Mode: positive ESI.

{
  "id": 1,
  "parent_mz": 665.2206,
  "peakList": [[133.0833, 15], [143.1048, 11], [167.0720, 12], [177.1156, 13], [181.0493, 12, "C9H9O4+"], [260.1140, 11], [279.1757, 12, "C20H23O+"], [323.0869, 12], [352.2235, 10], [361.1504, 9, "C16H25O9+"], [384.0984, 10, "C22H17NaO5+•"], [391.2398, 13], [397.1324, 12], [415.2676, 11], [419.1395, 12], [425.1362, 19, "C25H22NaO5+"], [440.1470, 51], [441.1423, 20], [463.2791, 13], [663.3757, 18], [663.4165, 16], [665.2197, 100, "C33H38NaO13+ precursor"]]
}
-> Ion C33H38NaO13+, likely [M+Na]+ of C33H38O13; structure open. This ion alone may not settle the call. tR 249 s.

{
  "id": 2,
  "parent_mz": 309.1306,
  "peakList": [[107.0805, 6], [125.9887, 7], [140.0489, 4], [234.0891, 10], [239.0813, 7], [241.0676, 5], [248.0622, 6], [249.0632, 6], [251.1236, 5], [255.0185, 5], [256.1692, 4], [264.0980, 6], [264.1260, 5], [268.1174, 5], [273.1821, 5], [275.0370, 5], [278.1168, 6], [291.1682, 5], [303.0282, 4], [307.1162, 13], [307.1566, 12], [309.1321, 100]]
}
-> Mass differences fit C5H8 to 241.0676. Fragments with one fitting formula: 107.0805 C3H11N2O2+. Formula: undetermined. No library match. tR 169 s.

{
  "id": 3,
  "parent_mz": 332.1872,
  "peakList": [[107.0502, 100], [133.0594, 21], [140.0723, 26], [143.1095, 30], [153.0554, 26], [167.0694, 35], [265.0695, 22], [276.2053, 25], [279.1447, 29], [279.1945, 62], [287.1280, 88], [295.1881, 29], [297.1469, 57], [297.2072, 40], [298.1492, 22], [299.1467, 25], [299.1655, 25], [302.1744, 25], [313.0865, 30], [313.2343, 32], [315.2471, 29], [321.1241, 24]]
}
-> Mass differences fit C2H7N to 287.1280. Fragments with one fitting formula: 107.0502 C7H7O+. Formula: undetermined. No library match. tR 230 s.

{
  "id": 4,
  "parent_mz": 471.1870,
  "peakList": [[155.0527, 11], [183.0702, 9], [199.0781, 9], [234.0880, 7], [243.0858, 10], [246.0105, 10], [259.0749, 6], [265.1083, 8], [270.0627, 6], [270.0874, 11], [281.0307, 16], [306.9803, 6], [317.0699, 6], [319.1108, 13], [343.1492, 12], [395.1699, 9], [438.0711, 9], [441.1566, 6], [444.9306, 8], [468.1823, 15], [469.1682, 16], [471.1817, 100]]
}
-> Ion formula probably C20H32NaO11+. The call may need more than this one scan. tR 160 s.

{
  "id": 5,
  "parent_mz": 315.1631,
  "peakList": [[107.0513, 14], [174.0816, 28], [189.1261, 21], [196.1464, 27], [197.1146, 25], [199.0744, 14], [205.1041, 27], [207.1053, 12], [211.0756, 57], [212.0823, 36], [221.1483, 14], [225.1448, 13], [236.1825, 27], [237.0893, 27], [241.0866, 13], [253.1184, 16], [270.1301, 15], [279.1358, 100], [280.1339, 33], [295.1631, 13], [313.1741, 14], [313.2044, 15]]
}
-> Ion formula probably C12H27O9+. May be an in-source fragment. Some main peaks are unassigned, so the spectrum may be mixed. tR 175 s.

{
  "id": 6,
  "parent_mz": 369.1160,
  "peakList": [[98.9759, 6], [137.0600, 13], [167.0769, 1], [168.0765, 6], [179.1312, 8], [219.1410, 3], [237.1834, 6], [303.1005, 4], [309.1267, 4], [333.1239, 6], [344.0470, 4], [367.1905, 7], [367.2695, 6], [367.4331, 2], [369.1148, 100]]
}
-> Ion formula probably C15H22NaO9+. This ion alone may not settle the call. tR 144 s.

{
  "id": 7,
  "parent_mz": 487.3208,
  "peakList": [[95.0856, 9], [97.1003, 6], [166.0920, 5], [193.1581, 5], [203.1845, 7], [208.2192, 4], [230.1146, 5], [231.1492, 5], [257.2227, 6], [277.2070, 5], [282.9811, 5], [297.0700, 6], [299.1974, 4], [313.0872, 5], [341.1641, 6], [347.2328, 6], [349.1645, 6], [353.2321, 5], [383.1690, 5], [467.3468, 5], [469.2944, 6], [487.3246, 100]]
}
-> Fragments with one fitting formula: 97.1003 C7H13+, 95.0856 C7H11+. Formula: undetermined. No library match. tR 378 s.

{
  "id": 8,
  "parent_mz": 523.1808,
  "peakList": [[89.0617, 6], [103.0353, 5], [133.0858, 15, "C6H13O3+"], [135.1072, 5], [181.0488, 100, "C9H9O4+"], [181.9850, 6], [182.0501, 9], [187.0777, 7], [193.0570, 6], [193.0844, 5, "C11H13O3+"], [199.0692, 10], [223.1563, 5], [283.0835, 5], [284.1116, 6], [343.0959, 7, "C22H15O4+"], [343.1100, 7], [344.1078, 8], [359.1493, 23, "C20H23O6+"], [360.1579, 14, "C20H24O6+•"], [478.1628, 6], [509.2021, 6], [521.2327, 10]]
}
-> Ion formula probably C25H31O12+. tR 218 s.

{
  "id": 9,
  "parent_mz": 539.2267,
  "peakList": [[133.0870, 11, "C6H13O3+"], [134.0901, 9], [137.0632, 21], [145.0258, 14], [155.1166, 10], [163.0753, 10, "C10H11O2+"], [169.0851, 8, "C9H13O3+"], [177.0544, 100, "C10H9O3+"], [177.1088, 26], [178.0578, 16], [195.0655, 21, "C10H11O4+"], [219.1059, 11], [227.1617, 8], [268.9255, 8], [271.0945, 10, "C16H15O4+"], [289.1441, 8, "C17H21O4+"], [295.1342, 10, "C19H19O3+"], [327.1587, 18, "C20H23O4+"], [521.3622, 10], [536.2827, 9], [537.2707, 12], [537.3419, 25]]
}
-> Ion formula probably C30H35O9+. tR 272 s.

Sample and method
Species: Homo sapiens
Acquired on: maXis
Preparation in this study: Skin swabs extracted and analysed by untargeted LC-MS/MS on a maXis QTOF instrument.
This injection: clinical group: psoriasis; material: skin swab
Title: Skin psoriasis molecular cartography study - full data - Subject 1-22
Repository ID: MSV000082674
